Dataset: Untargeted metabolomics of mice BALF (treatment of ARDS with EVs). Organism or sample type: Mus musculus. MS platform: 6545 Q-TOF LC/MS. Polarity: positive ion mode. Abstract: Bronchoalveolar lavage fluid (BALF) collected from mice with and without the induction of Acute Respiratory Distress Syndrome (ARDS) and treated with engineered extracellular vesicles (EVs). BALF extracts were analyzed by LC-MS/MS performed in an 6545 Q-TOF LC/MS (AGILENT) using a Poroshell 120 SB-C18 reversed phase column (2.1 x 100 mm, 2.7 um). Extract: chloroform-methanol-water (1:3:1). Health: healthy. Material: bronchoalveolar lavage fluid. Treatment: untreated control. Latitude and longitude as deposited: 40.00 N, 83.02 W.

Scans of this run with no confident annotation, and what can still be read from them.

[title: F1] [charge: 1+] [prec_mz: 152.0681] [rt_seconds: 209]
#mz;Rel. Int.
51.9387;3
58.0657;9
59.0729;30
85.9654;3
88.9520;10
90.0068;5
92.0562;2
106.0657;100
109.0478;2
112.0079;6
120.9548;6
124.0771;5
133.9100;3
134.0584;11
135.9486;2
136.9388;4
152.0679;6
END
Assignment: No confident formula. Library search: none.

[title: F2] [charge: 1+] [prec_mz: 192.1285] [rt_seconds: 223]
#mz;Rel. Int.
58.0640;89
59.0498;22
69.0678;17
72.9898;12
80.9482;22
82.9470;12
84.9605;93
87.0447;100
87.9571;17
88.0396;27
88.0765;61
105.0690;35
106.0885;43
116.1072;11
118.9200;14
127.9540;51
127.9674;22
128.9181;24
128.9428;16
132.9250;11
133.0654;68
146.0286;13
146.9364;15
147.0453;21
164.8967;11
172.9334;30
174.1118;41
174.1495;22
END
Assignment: No confident formula. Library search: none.

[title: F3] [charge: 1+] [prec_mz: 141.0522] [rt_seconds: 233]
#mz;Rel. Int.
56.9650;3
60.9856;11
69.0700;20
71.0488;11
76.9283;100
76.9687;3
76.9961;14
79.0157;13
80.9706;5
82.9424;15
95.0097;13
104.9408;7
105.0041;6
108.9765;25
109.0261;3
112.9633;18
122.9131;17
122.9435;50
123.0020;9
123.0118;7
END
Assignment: Neutral losses: C2H6O to 95.0097. No confident formula. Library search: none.

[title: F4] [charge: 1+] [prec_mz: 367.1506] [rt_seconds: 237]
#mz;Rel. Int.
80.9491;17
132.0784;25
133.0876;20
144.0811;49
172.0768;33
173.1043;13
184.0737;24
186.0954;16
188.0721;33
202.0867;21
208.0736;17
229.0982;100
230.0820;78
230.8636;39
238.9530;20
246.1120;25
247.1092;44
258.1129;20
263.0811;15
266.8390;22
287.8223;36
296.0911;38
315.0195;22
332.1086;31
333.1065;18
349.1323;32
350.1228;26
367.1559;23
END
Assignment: C17H23N2O7+; most likely C17H22N2O7 as [M+H]+. No structure assigned. (p = 0.78).
Possible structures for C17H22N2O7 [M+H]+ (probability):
  45% Tryptophan 2-C-mannoside, NC(Cc1c(C2OC(CO)C(O)C(O)C2O)[nH]c2ccccc12)C(=O)O
  6% 1-beta-D-Glucopyranosyl-L-tryptophan, NC(Cc1cn(C2OC(CO)C(O)C(O)C2O)c2ccccc12)C(=O)O
  49% other
Peak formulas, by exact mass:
  m/z 350.1228 C17H20NO7+ (loss of NH3)
  m/z 333.1065 C16H17N2O6+ (loss of CH6O)
  m/z 296.0911 C17H14NO4+ (loss of H9NO3)
  m/z 263.0811 C16H11N2O2+
  m/z 258.1129 C15H16NO3+
  m/z 247.1092 C13H15N2O3+
  m/z 246.1120 C14H16NO3+
  m/z 230.0820 C13H12NO3+
  m/z 229.0982 C13H13N2O2+
  m/z 208.0736 C11H12O4+•
  m/z 202.0867 C12H12NO2+
  m/z 188.0721 C11H10NO2+
  m/z 184.0737 C9H12O4+•
  m/z 172.0768 C11H10NO+
  m/z 144.0811 C10H10N+
  m/z 133.0876 C9H11N+•

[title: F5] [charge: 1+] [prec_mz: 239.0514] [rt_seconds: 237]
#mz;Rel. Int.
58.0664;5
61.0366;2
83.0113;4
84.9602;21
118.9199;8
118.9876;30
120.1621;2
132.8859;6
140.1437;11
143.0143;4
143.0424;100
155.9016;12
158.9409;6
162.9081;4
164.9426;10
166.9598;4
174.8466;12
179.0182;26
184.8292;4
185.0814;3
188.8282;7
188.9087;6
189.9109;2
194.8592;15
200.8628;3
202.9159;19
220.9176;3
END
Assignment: No confident formula. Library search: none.

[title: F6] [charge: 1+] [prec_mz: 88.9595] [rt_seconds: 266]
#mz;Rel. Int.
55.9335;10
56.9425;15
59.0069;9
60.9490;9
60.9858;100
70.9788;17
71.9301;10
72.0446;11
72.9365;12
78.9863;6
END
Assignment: Likely inorganic or metal-containing ion. (p = 0.80)

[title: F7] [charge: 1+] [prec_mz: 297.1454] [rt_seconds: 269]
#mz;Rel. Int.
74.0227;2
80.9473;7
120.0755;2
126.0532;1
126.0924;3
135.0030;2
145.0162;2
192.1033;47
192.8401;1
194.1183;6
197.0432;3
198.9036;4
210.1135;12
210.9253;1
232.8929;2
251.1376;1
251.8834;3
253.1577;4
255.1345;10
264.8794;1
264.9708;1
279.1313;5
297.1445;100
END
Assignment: C14H21N2O5+; most likely C14H20N2O5 as [M+H]+. No structure assigned. Class: Carboxylic acids and derivatives. (p = 0.82).
Possible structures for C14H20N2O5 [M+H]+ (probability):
  10% CC(=O)NC(CCCCn1cc(O)c(=O)cc1C)C(=O)O (in silico)
  5% CC(=O)NC(CCCCn1ccc(=O)c(O)c1C)C(=O)O (in silico)
  3% CC(=O)NC(CCCCNCC(=O)c1ccco1)C(=O)O (in silico)
  82% other
Peak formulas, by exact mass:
  m/z 297.1445 precursor
  m/z 255.1345 C12H19N2O4+ (loss of C2H2O)
  m/z 210.1135 C11H16NO3+ (loss of C3H5NO2)
  m/z 194.1183 C11H16NO2+
  m/z 192.1033 C11H14NO2+
  m/z 135.0030 C2H3N2O5+
  m/z 126.0924 C7H12NO+
  m/z 74.0227 C2H4NO2+

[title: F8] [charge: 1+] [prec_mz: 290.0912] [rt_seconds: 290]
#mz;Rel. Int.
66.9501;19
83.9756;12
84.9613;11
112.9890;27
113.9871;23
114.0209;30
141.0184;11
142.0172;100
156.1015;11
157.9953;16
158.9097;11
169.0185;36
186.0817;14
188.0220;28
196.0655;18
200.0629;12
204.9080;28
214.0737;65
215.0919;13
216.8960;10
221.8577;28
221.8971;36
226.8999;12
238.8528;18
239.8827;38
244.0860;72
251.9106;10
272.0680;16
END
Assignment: Neutral losses: CH2O2 to 244.0860. No confident formula. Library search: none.
